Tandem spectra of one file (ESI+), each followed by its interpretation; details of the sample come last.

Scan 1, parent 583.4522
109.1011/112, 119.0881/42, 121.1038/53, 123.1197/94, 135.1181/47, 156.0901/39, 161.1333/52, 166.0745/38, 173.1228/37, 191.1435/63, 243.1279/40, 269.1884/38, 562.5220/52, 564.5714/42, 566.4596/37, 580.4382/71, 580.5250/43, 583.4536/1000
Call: By mass alone: 161.1333 C12H17+, 135.1181 C10H15+, 109.1011 C8H13+. tR 7.9 min.

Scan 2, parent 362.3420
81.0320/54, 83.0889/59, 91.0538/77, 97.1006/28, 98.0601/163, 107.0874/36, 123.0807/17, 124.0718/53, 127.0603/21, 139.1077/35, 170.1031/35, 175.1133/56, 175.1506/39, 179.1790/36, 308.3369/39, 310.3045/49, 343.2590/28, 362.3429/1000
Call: The ion is C24H44NO+. tR 8.0 min.

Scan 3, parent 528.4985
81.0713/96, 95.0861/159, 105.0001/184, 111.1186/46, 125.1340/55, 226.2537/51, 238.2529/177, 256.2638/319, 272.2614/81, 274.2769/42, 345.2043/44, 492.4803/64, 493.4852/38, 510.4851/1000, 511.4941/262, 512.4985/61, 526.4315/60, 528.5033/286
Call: The ion is C32H66NO4+. This scan alone may not settle the call. tR 8.1 min.

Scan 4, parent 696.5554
133.1032/38, 158.0847/46, 161.1340/48 C12H17+, 163.1127/33, 173.1351/61, 187.1124/36, 201.1597/51, 215.1793/74 C16H23+, 229.1614/58, 266.1777/32, 321.2626/66 C17H37O5+, 339.2702/143 C24H35O+, 414.3002/1000 C26H40NO3+, 415.3058/258, 416.3094/39, 552.5385/94, 553.5347/40, 693.5850/36
Call: Ion formula probably C44H74NO5+. Confidence 0.81. tR 8.2 min.

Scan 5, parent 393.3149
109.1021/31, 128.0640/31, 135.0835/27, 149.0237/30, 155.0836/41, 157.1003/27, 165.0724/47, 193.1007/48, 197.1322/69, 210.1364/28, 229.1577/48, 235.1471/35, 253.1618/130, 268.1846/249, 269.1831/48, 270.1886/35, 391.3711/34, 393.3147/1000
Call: Ion formula probably C28H41O+. This scan alone may not settle the call. tR 8.2 min.

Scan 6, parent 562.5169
83.0853/109 C6H11+, 93.0698/86 C7H9+, 94.0647/80 C6H8N+, 119.0879/93, 157.1015/74 C12H13+, 250.2509/86, 262.2533/1000 C18H32N+, 263.2580/177, 264.2683/627 C18H34N+, 265.2712/148, 280.2639/302 C18H34NO+, 282.2769/82, 310.3097/83 C20H40NO+, 515.5015/74, 526.4930/73, 544.5087/511 C36H66NO2+ (H2O lost), 545.5148/146, 546.5207/85
Call: A weak lead: Cer 36:3;O2, C36H67NO3, [M+H]+. Confidence 0.55. tR 8.5 min.

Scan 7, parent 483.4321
105.0676/14, 115.0515/16, 117.0708/17, 143.0734/74, 144.0810/1000 C10H10N+, 145.0840/74, 161.1083/206 C10H13N2+, 282.2226/16, 308.2399/17, 336.2345/21, 340.3529/23, 435.3950/34, 436.4037/28, 464.3878/218, 465.3918/105, 466.4027/41, 481.3894/15, 483.4314/176 C32H55N2O+ (precursor)
Call: [M+H]+ of C32H54N2O; a weak lead is Tryptamide 482.4, CCCCCCCCCCCCCCCCCCCCCC(=O)NCCc1c[nH]c2ccccc12 or something close to it. Likely class: Indoles and derivatives. This scan alone may not settle the call. Confidence 0.67. tR 8.5 min.
Ranked candidates for C32H54N2O [M+H]+: Tryptamide 482.4, CCCCCCCCCCCCCCCCCCCCCC(=O)NCCc1c[nH]c2ccccc12 67%; something else 33%

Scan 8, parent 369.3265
131.0763/19, 155.0545/19, 157.0772/25, 171.0893/25, 172.0982/33, 173.1027/40, 174.1195/30, 185.1066/99, 186.1167/95 C12H14N2+•, 187.1238/808 C12H15N2+, 188.1267/41, 199.1252/76, 200.1291/100, 213.1431/57, 354.2811/33, 354.3204/17, 355.3029/17, 369.3265/1000 C25H41N2+ (precursor)
Call: Ion formula probably C25H41N2+. This scan alone may not settle the call. Confidence 0.79. tR 8.9 min.

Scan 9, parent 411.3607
81.0703/219 C6H9+, 83.0864/483 C6H11+, 93.0679/81, 97.0648/324 C6H9O+, 97.1012/159 C7H13+, 109.0654/193 C7H9O+, 111.1169/77 C8H15+, 121.1025/100 C9H13+, 123.0830/123, 135.1100/73, 137.1329/121 C10H17+, 147.1162/70, 149.0954/89, 211.1455/71, 255.2171/74, 309.2628/77, 409.3468/837, 411.3620/1000 C29H47O+ (precursor)
Call: Ion formula probably C29H47O+. This scan alone may not settle the call. Confidence 0.78. tR 8.9 min.
Ranked candidates for C29H46O [M+H]+: 4alpha-methyl-5alpha-ergosta-8,14,24(28)-trien-3beta-ol, C=C(CCC(C)C1CC=C2C3=C(CCC21C)C1(C)CCC(O)C(C)C1CC3)C(C)C 14%; CCCC(C)=CCCC(C)C1CC=C2C3=C(CCC21C)C1(C)CCC(O)CC1CC3 5%; CC(=CCC(C)C1CC1C)C1CCC2C3CC=C4CC(O)CCC4(C)C3CCC12C 4%; C#CC(CCC(C)C1CCC2C3CC=C4CC(O)CCC4(C)C3CCC12C)C(C)C 4%; something else 73%

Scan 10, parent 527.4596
84.0437/77 C4H6NO+, 117.0577/105 C8H7N+•, 117.1545/95, 130.0655/383 C9H8N+, 132.0788/246, 159.0924/583 C10H11N2+, 160.0753/892 C10H10NO+, 177.1041/413, 178.1056/86, 264.2693/441 C18H34N+, 268.2648/177 C17H34NO+, 270.2771/86, 508.5112/183, 509.4591/320, 510.4556/143 C34H58N2O+•, 524.5372/81, 525.5372/90, 527.4621/1000 C34H59N2O2+ (precursor)
Call: Likely N-lignoceroyl-5-hydroxytryptamide, CCCCCCCCCCCCCCCCCCCCCCCC(=O)NCCc1c[nH]c2ccc(O)cc12 or a close isomer (C34H58N2O2, [M+H]+). Likely class: Indoles and derivatives. Confidence 0.75. tR 9.0 min.
Ranked candidates for C34H58N2O2 [M+H]+: N-lignoceroyl-5-hydroxytryptamide, CCCCCCCCCCCCCCCCCCCCCCCC(=O)NCCc1c[nH]c2ccc(O)cc12 43%; something else 57%

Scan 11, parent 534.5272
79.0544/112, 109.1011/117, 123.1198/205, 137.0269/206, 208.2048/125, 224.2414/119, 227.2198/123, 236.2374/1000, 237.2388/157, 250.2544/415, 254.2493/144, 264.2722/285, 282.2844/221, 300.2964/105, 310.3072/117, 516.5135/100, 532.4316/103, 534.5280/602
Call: Ranked ion formulas (unconfirmed): C35H68NO2+ (46% of fragment height). If C35H68NO2+: peaks explained: 516.5135 C35H66NO+, 254.2493 C16H32NO+, 250.2544 C17H32N+, 236.2374 C16H30N+, 109.1011 C8H13+, 79.0544 C6H7+. tR 9.2 min.

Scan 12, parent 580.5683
208.2065/1000 C14H26N+, 209.2114/195, 222.2241/449, 223.2289/56, 226.2193/205, 236.2383/350 C16H30N+, 240.2314/138 C15H30NO+, 250.2481/58, 251.2579/64, 254.2458/77, 264.2668/111, 278.2838/83 C19H36N+, 354.3701/53, 544.5370/69, 545.5555/128, 562.5574/617 C37H72NO2+ (H2O lost), 563.5634/239, 564.5663/52
Call: Probably Cer 37:1;O2, C37H73NO3, as [M+H]+. Confidence 0.74. tR 10.0 min.

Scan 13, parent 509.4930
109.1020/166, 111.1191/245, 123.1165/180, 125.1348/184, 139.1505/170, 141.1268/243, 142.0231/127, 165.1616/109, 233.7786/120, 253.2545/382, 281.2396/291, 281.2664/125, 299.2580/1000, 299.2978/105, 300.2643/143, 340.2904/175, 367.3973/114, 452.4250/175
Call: Ion formula probably C33H65O3+. tR 10.0 min.

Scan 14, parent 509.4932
81.0703/97 C6H9+, 95.0866/105 C7H11+, 97.1023/449 C7H13+, 111.1174/354 C8H15+, 115.0744/156, 135.1138/117, 141.1285/157 C9H17O+, 142.0282/183, 179.1465/97, 253.2552/254, 254.2577/114, 263.2372/105 C18H31O+, 281.2480/255 C18H33O2+, 283.2657/127 C18H35O2+, 299.2586/1000 C18H35O3+, 300.2591/241, 490.4031/121, 492.4185/146
Call: Ion formula probably C33H65O3+. Likely class: Fatty Acyls. Confidence 0.59. tR 11.8 min.
Ranked candidates for C33H64O3 [M+H]+: 4-Hydroxy-16,18-tritriacontanedione, CCCCCCCCCCCCCCCC(=O)CC(=O)CCCCCCCCCCCC(O)CCC 7%; pentadecan-8-yl 8-oxooctadecanoate, CCCCCCCCCCC(=O)CCCCCCC(=O)OC(CCCCCCC)CCCCCCC 4%; something else 89%

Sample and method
Organism or sample type: Homo sapiens
Acquired on: maXis
Extract: 90% ethanol
Method: RP C18 LC-MS/MS positive, maXis qTOF
Material: feces (swab extract)
Project: AMG 500 antibiotics 09222016
Keywords: Fecal, American Gut, antibiotic
